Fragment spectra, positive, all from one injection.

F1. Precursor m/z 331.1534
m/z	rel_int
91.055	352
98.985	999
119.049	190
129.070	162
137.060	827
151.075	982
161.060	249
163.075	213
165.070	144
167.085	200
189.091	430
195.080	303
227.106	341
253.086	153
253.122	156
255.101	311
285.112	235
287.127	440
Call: Mass differences fit C2H6O to 285.112. Likely formula C19H22O5 ([M+H]+, ion C19H23O5+). (p = 0.86). Energy setting: 27.5.

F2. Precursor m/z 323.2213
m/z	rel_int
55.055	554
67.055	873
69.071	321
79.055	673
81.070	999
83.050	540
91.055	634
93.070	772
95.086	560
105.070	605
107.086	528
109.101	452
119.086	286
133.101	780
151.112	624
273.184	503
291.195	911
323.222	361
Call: Mass differences fit CH4O to 291.195. A weak lead: FA 18:4;O2 methyl ester, C19H30O4, [M+H]+. (p = 0.52). Energy setting: 27.5.

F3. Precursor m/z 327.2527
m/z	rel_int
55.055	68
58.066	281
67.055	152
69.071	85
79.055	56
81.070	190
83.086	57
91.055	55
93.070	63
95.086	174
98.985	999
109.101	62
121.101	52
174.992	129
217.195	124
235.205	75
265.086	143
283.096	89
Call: The ion is C19H35O4+. Some main peaks are unassigned, so the spectrum may be mixed. Energy setting: 27.5.

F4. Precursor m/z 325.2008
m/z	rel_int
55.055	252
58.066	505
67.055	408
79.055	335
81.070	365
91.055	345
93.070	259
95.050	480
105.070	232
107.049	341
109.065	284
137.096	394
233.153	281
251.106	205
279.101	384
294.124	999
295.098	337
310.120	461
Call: Best ion formula, uncertain: C18H29O5+. (p = 0.65). Energy setting: 27.5.

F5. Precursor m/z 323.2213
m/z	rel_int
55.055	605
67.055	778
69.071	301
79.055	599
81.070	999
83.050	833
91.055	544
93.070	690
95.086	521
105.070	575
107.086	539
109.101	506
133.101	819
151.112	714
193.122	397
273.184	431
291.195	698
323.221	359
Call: Mass differences fit CH4O to 291.195. A weak lead: FA 18:4;O2 methyl ester, C19H30O4, [M+H]+. (p = 0.52). Energy setting: 27.5.

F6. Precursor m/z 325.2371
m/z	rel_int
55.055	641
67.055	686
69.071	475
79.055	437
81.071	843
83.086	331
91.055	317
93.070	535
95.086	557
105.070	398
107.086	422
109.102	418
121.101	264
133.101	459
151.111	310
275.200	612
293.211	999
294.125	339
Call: Mass differences fit CH4O to 293.211. A weak lead: FA 18:3;O2 methyl ester, C19H32O4, [M+H]+. (p = 0.61). Energy setting: 27.5.

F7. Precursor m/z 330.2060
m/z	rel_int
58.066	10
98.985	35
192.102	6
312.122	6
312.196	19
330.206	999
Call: Mass differences fit H2O to 312.196. The ion is C20H28NO3+. Energy setting: 27.5.

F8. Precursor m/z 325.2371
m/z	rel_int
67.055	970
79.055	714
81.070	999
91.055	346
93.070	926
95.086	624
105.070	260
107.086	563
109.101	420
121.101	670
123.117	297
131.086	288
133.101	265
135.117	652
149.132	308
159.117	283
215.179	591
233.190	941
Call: Probably MG 16:3, C19H32O4, as [M+H]+. (p = 0.84). Energy setting: 27.5.

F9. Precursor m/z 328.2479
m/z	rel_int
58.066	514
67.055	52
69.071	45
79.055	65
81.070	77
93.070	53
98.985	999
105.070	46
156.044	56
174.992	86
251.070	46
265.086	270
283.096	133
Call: Best ion formula, uncertain: C18H34NO4+. Some main peaks are unassigned, so the spectrum may be mixed. Energy setting: 27.5.

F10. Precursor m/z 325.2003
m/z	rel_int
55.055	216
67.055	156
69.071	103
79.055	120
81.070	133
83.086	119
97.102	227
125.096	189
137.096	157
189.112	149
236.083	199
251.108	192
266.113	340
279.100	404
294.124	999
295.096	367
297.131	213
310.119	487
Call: Best ion formula, uncertain: C18H29O5+. Some main peaks are unassigned, so the spectrum may be mixed. Energy setting: 27.5.

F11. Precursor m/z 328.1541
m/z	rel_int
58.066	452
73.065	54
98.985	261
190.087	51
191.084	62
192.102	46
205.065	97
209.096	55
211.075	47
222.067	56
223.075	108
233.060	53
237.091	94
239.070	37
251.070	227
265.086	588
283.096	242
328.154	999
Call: Mass differences fit C2H7N to 283.096, C3H9NO2 to 237.091. Likely formula C19H22NO4 ([M]+, ion C19H22NO4+). Class: Aporphines. (p = 0.84). Energy setting: 27.5.

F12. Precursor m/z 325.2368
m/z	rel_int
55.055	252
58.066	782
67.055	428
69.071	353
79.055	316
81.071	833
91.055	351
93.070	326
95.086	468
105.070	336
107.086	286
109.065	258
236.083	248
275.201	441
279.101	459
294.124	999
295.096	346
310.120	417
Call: The ion is C19H33O4+. (p = 0.99). Energy setting: 27.5.

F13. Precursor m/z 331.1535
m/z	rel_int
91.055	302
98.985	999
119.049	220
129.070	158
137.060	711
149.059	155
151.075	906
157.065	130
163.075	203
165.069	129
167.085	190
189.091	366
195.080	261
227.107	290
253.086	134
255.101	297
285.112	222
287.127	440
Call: Mass differences fit C2H6O to 285.112. Likely formula C19H22O5 ([M+H]+, ion C19H23O5+). (p = 0.86). Energy setting: 27.5.

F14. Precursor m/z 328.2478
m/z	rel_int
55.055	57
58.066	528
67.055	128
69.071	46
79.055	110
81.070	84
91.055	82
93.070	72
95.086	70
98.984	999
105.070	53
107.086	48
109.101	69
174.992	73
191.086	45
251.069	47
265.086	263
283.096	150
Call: Best ion formula, uncertain: C18H34NO4+. Some main peaks are unassigned, so the spectrum may be mixed. Energy setting: 27.5.

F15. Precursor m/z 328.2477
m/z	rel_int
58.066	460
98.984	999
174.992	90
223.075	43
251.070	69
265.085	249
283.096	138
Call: Best ion formula, uncertain: C18H34NO4+. Some main peaks are unassigned, so the spectrum may be mixed. Energy setting: 27.5.

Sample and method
Organism listed for the study: Aconitum carmichaelii
Acquired on: Q Exactive
Dataset: Reference metabolome of Aconitum carmichaelii, several tissues, redundant spectra removed
